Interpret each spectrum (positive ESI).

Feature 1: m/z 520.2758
- ABUNDANT: 70.0654 [C4H8N+] 86.0965 [C5H12N+] 116.0706 [C5H10NO2+] 120.0808 159.0916 [C10H11N2+] 206.1176 [C12H16NO2+]
- LESS ABUNDANT: 72.0811 [C4H10N+] 107.0490 [C7H7O+] 110.0712 [C5H8N3+] 118.0862 [C5H12NO2+] 130.0650 [C9H8N+] 170.0597 [C11H8NO+] 173.1285 [C8H17N2O2+] 199.1803 [C11H23N2O+] 201.1234 [C9H17N2O3+] 211.1441 [C11H19N2O2+] 214.0977 [C12H12N3O+] 230.1384 [C11H20NO4+] 231.1702 [C11H23N2O3+] 239.1389 [C12H19N2O3+] 263.1387 [C14H19N2O3+] 277.1902 [C16H25N2O2+]
- LOW ABUNDANCE: 183.1488 [C10H19N2O+] 220.1332 [C13H18NO2+] 227.1746 [C12H23N2O2+] 229.1546 [C11H21N2O3+] 295.1282 [C14H19N2O5+] 317.1110 [C11H17N4O7+]
Result: Ion formula probably C25H38N5O7+. This spectrum alone may not be enough to confirm it. Confidence 0.55. RT 2.5 min.

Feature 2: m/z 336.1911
- ABUNDANT: 70.0655 [C4H8N+] 86.0965 [C5H12N+] 120.0808 143.1179 [C7H15N2O+] 166.0862 [C9H12NO2+]
- LESS ABUNDANT: 72.0811 [C4H10N+] 84.0809 [C5H10N+] 91.0539 [C7H7+] 116.0705 [C5H10NO2+] 146.0602 [C9H8NO+] 171.1128 [C8H15N2O2+]
- LOW ABUNDANCE: 69.0703 81.0701 [C6H9+] 84.0444 [C4H6NO+] 87.0997 93.0699 95.0857 106.0650 109.0647 [C7H9O+] 110.0712 121.0842 121.1012 [C9H13+] 132.1022 [C6H14NO2+] 144.1214 177.1024 [C10H13N2O+] 189.0403 295.1038 319.1530
Result: [M+H]+ of C17H25N3O4; a weak lead is Gly-Leu-Phe, CC(C)CC(NC(=O)CN)C(=O)NC(Cc1ccccc1)C(=O)O or something close to it. Confidence 0.52. RT 2.6 min.
Possible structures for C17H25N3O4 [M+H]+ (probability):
  Gly-Ile-Phe, CCC(C)C(NC(=O)CN)C(=O)NC(Cc1ccccc1)C(=O)O: 22%
  Gly-Leu-Phe, CC(C)CC(NC(=O)CN)C(=O)NC(Cc1ccccc1)C(=O)O: 19%
  not listed: 59%

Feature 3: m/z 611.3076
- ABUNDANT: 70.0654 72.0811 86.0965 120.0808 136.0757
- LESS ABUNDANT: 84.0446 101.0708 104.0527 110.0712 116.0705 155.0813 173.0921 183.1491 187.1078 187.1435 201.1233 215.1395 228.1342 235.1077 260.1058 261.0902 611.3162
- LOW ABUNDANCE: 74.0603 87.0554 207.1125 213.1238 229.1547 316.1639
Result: Low-mass fragments fit 173.0921 C7H13N2O3+, 116.0705 C5H10NO2+, 110.0712 C5H8N3+, 101.0708 C4H9N2O+, 87.0554 C3H7N2O+, 86.0965 C5H12N+, 84.0446 C4H6NO+, 74.0603 C3H8NO+, 72.0811 C4H10N+, 70.0654 C4H8N+. Commonly read as 86.0965 (leucine or isoleucine immonium), 84.0446 (glutamate or glutamine fragment), 70.0654 (proline immonium), though other structures fit. No confident formula. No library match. RT 2.5 min.

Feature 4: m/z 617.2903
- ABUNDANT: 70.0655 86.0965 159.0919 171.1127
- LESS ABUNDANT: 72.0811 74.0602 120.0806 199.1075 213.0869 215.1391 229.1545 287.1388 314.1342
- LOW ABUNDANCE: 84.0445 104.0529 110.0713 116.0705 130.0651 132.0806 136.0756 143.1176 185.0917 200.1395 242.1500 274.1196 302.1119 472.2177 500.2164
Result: Low-mass fragments fit 159.0919 C10H11N2+, 132.0806 C9H10N+, 130.0651 C9H8N+, 116.0705 C5H10NO2+, 86.0965 C5H12N+, 84.0445 C4H6NO+, 74.0602 C3H8NO+, 72.0811 C4H10N+, 70.0655 C4H8N+. Commonly read as 159.0919 (tryptophan immonium), 86.0965 (leucine or isoleucine immonium), 70.0655 (proline immonium), though other structures fit. No confident formula. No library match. RT 2.5 min.

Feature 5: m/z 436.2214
- ABUNDANT: 70.0654 [C4H8N+] 72.0810 [C4H10N+] 86.0965 [C5H12N+] 120.0807 348.1230 [C21H18NO4+ (C4H12N2 lost)] 419.1960 [C25H27N2O4+ (NH3 lost)] 436.2218 [C25H30N3O4+ (precursor)]
- LESS ABUNDANT: 110.0712 [C5H8N3+] 116.0705 [C5H10NO2+] 156.0765 [C6H10N3O2+] 187.1439 [C9H19N2O2+] 225.1211 265.0858 [C17H13O3+] 291.0637 322.1742 324.1884 349.1257 420.2008
- LOW ABUNDANCE: 74.0603 [C3H8NO+] 84.0446 [C4H6NO+] 84.0810 [C5H10N+] 143.1176 [C7H15N2O+] 145.0286 [C9H5O2+] 146.0358 191.1171 [C11H15N2O+] 290.0804 [C18H12NO3+] 338.2041 347.1388 [C21H19N2O3+ (C4H11NO lost)]
Result: Likely formula C25H29N3O4 ([M+H]+, ion C25H30N3O4+). Confidence 0.87. RT 2.5 min.
Possible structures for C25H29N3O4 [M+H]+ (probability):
  Cadabicine, O=C1C=Cc2ccc(O)c(c2)Oc2ccc(cc2)C=CC(=O)NCCCNCCCCN1: 22%
  O=C1C=Cc2ccc(cc2)Oc2cc(ccc2O)C=CC(=O)NCCCNCCCCN1 (in silico): 6%
  not listed: 72%

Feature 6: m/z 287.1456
- ABUNDANT: 287.1459 [C12H24NaO6+ (precursor)]
- LESS ABUNDANT: 215.1254 [C9H20NaO4+ (C3H4O2 lost)]
- LOW ABUNDANCE: 70.0654 72.0810 84.0808 86.0965 216.1291
Result: Likely formula C12H24O6 ([M+Na]+, ion C12H24NaO6+). Confidence 0.76. RT 2.5 min.
Possible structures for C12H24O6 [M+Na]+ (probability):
  3-[2-[2-(2-propoxyethoxy)ethoxy]ethoxy]propanoic acid, CCCOCCOCCOCCOCCC(=O)O: 41%
  CC(O)COC(C)COC(C)COC(C)C(=O)O (in silico): 4%
  not listed: 55%

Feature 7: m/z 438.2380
- ABUNDANT: 70.0654 [C4H8N+] 72.0811 [C4H10N+] 86.0965 [C5H12N+] 120.0807 147.0440 [C9H7O2+] 204.1019 [C12H14NO2+] 292.2012 [C16H26N3O2+] 438.2337 [C25H32N3O4+ (precursor)]
- LESS ABUNDANT: 110.0712 [C5H8N3+] 116.0706 [C5H10NO2+] 183.1492 [C10H19N2O+] 201.0544 [C12H9O3+] 205.1051 211.1438 [C11H19N2O2+] 221.1282 [C12H17N2O2+] 229.1555 [C11H21N2O3+] 275.1744 [C16H23N2O2+] 293.2036 323.0904 324.1884 349.1264 422.1607
- LOW ABUNDANCE: 84.0808 [C5H10N+] 129.1019 [C6H13N2O+] 203.1176 [C12H15N2O+] 218.1169 [C13H16NO2+] 256.0612 [C14H10NO4+] 420.1977
Result: [M+H]+ of C25H31N3O4; best candidate, uncertain: Dicoumaroyl Spermidine, O=C(C=Cc1ccc(O)cc1)NCCCCNCCCNC(=O)C=Cc1ccc(O)cc1. Confidence 0.64. RT 2.5 min.
Possible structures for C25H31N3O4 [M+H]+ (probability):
  Dicoumaroyl Spermidine, O=C(C=Cc1ccc(O)cc1)NCCCCNCCCNC(=O)C=Cc1ccc(O)cc1: 64%
  O=C1CC(c2ccc(O)cc2)NCCCN(C(=O)C=Cc2ccc(O)cc2)CCCCN1: 5%
  NCCCNCCCCN(C(=O)C=Cc1ccc(O)cc1)C(=O)C=Cc1ccc(O)cc1: 3%
  not listed: 28%

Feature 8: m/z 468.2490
- ABUNDANT: 72.0811 [C4H10N+] 147.0440 [C9H7O2+] 177.0546 [C10H9O3+] 204.1019 [C12H14NO2+] 234.1124 [C13H16NO3+] 292.2011 [C16H26N3O2+] 322.2121 [C17H28N3O3+] 468.2479 [C26H34N3O5+ (precursor)]
- LESS ABUNDANT: 70.0654 [C4H8N+] 86.0965 [C5H12N+] 120.0807 145.0282 [C9H5O2+] 178.0582 275.1743 [C16H23N2O2+] 305.1833
- LOW ABUNDANCE: 84.0443 [C4H6NO+] 110.0711 [C5H8N3+] 116.0706 [C5H10NO2+] 136.0756 [C8H10NO+] 205.1052 221.1289 [C12H17N2O2+] 233.1281 [C13H17N2O2+] 235.1161 251.1384 [C13H19N2O3+] 293.2041 304.2006 [C17H26N3O2+] 323.2161 451.2235 [C26H31N2O5+ (NH3 lost)]
Result: [M+H]+ of C26H33N3O5; a weak lead is COc1cc(C=CC(=O)NCCCNCCCCNC(=O)C=Cc2ccc(O)cc2)ccc1O or something close to it. Confidence 0.52. RT 2.5 min.
Possible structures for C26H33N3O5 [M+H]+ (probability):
  COc1cc(C=CC(=O)N(CCCCN)CCCNC(=O)C=Cc2ccc(O)cc2)ccc1O: 18%
  COc1cc(C=CC(=O)NCCCN(CCCCN)C(=O)C=Cc2ccc(O)cc2)ccc1O: 10%
  COc1cc(C=CC(=O)NCCCCNCCCNC(=O)C=Cc2ccc(O)cc2)ccc1O: 4%
  COc1cc(C=CC(=O)NCCCNCCCCNC(=O)C=Cc2ccc(O)cc2)ccc1O: 4%
  not listed: 64%

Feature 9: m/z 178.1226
- ABUNDANT: 119.0491 [C8H7O+ (C3H9N lost)] 178.1226 [C11H16NO+ (precursor)]
- LESS ABUNDANT: 58.0656 [C3H8N+ dimethyliminium] 91.0542 [C7H7+ (C4H9NO lost)] 145.0283
- LOW ABUNDANCE: 55.9349 56.9653 59.0734 73.0286 88.0216 89.0386 92.0575 117.0335 119.0855 120.0524 128.9506 133.1008 135.9454 146.0321 146.9607 149.0593 155.9748 160.0388
Result: [M]+ of C11H16NO, probably trimethyl(phenacyl)azanium, C[N+](C)(C)CC(=O)c1ccccc1. A better scan would help confirm this. Confidence 0.72. RT 2.5 min.
Possible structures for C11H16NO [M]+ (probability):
  trimethyl(phenacyl)azanium, C[N+](C)(C)CC(=O)c1ccccc1: 72%
  not listed: 28%

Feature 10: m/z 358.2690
- ABUNDANT: 86.0965 [C5H12N+] 199.1804 [C11H23N2O+]
- LESS ABUNDANT: 227.1755 [C12H23N2O2+]
- LOW ABUNDANCE: 69.0703 70.0654 [C4H8N+] 72.0811 [C4H10N+] 81.0699 84.0446 84.0809 87.0997 93.0699 109.1014 110.0713 116.0708 118.0861 120.0806 130.0652 132.1019 137.0596 200.1837 211.1061 228.1787 245.1857 [C12H25N2O3+]
Result: Likely formula C18H35N3O4 ([M+H]+, ion C18H36N3O4+). Confidence 0.98. RT 2.5 min.
Possible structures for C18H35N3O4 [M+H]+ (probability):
  Leu-leu-leu, CC(C)CC(N)C(=O)NC(CC(C)C)C(=O)NC(CC(C)C)C(=O)O: 15%
  Ile-Ile-Ile, CCC(C)C(N)C(=O)NC(C(=O)NC(C(=O)O)C(C)CC)C(C)CC: 4%
  not listed: 81%

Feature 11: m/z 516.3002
- ABUNDANT: 72.0811 [C4H10N+] 86.0965 [C5H12N+]
- LESS ABUNDANT: 70.0654 [C4H8N+] 129.1022 [C6H13N2O+] 171.1128 [C8H15N2O2+] 201.1230 [C9H17N2O3+] 247.1291 [C10H19N2O5+] 385.2083 [C17H29N4O6+]
- LOW ABUNDANCE: 55.0547 87.0997 110.0712 116.0705 [C5H10NO2+] 120.0808 132.1019 [C6H14NO2+] 140.0682 143.1179 [C7H15N2O+] 157.0972 [C7H13N2O2+] 159.0915 [C10H11N2+] 173.0921 [C7H13N2O3+] 187.1075 [C8H15N2O3+] 215.1030 [C9H15N2O4+] 215.1383 [C10H19N2O3+] 225.1600 [C12H21N2O2+] 229.1189 [C10H17N2O4+] 229.1544 [C11H21N2O3+] 270.1809 [C13H24N3O3+] 272.1235 [C11H18N3O5+] 286.1398 [C12H20N3O5+]
Result: Likely formula C23H41N5O8 ([M+H]+, ion C23H42N5O8+). Confidence 0.90. RT 2.6 min.

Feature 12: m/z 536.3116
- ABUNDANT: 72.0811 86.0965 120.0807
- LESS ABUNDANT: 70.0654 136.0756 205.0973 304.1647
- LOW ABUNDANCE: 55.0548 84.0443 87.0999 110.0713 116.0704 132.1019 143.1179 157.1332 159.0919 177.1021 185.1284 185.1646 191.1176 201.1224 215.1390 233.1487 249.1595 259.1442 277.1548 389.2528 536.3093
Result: Low-mass fragments fit 116.0704 C5H10NO2+, 86.0965 C5H12N+, 84.0443 C4H6NO+, 72.0811 C4H10N+, 70.0654 C4H8N+. Commonly read as 86.0965 (leucine or isoleucine immonium), 70.0654 (proline immonium), though other structures fit. Ranked ion formulas (unconfirmed): C31H42N3O5+ 0.13. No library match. RT 2.5 min.

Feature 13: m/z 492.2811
- ABUNDANT: 70.0654 [C4H8N+] 72.0810 [C4H10N+] 86.0965 [C5H12N+] 136.0756 [C8H10NO+] 492.2810 [C22H39N5NaO6+ (precursor)]
- LESS ABUNDANT: 116.0704 [C5H10NO2+] 120.0807 215.1391 [C10H19N2O3+] 249.1591 [C14H21N2O2+] 277.1551 [C15H21N2O3+] 282.1417 349.2204 [C16H30N4NaO3+] 395.2268
- LOW ABUNDANCE: 110.0714 [C5H8N3+] 118.0862 [C5H12NO2+] 123.0528 [C4H8N2NaO+] 128.1069 [C7H14NO+] 185.1651 [C10H21N2O+] 213.1598 [C11H21N2O2+] 217.1543 [C10H21N2O3+] 227.1755 [C12H23N2O2+] 229.1554 236.1366 264.1310 377.2151 [C17H30N4NaO4+] 379.1986 396.2305 474.2693 [C22H37N5NaO5+ (H2O lost)]
Result: Likely formula C22H39N5O6 ([M+Na]+, ion C22H39N5NaO6+). Another ion of the same compound would help confirm this. Confidence 0.85. RT 2.5 min.

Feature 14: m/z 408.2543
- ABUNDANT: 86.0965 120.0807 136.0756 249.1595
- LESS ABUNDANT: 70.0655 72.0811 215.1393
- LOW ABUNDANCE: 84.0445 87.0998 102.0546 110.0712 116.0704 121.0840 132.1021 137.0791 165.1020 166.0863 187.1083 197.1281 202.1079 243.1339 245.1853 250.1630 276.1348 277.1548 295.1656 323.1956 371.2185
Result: Low-mass fragments fit 132.1021 C6H14NO2+, 86.0965 C5H12N+, 84.0445 C4H6NO+, 72.0811 C4H10N+, 70.0655 C4H8N+. Commonly read as 86.0965 (leucine or isoleucine immonium), 70.0655 (proline immonium), though other structures fit. No confident formula. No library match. RT 2.5 min.

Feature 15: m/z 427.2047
- ABUNDANT: 70.0654 [C4H8N+] 86.0965 [C5H12N+] 120.0807 162.0913 [C10H12NO+] 307.1645 [C16H23N2O4+]
- LESS ABUNDANT: 72.0811 [C4H10N+] 110.0712 117.0367 134.0963 [C9H12N+] 163.0947 265.1543 [C14H21N2O3+] 343.1649 [C19H23N2O4+ (CH8O4 lost)]
- LOW ABUNDANCE: 84.0445 [C4H6NO+] 84.0808 [C5H10N+] 85.0285 [C4H5O2+] 100.0757 [C5H10NO+] 105.0699 [C8H9+] 116.0706 [C5H10NO2+] 118.0860 [C5H12NO2+] 121.0843 136.0759 [C8H10NO+] 144.0803 [C10H10N+] 160.0968 177.1028 [C10H13N2O+] 223.1074 [C11H15N2O3+] 261.1583 [C15H21N2O2+] 273.1230 308.1671
Result: Ion formula probably C20H31N2O8+. Confidence 0.51. RT 2.5 min.

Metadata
Organism: Mus musculus
Mass spectrometer: Q Exactive
Sample: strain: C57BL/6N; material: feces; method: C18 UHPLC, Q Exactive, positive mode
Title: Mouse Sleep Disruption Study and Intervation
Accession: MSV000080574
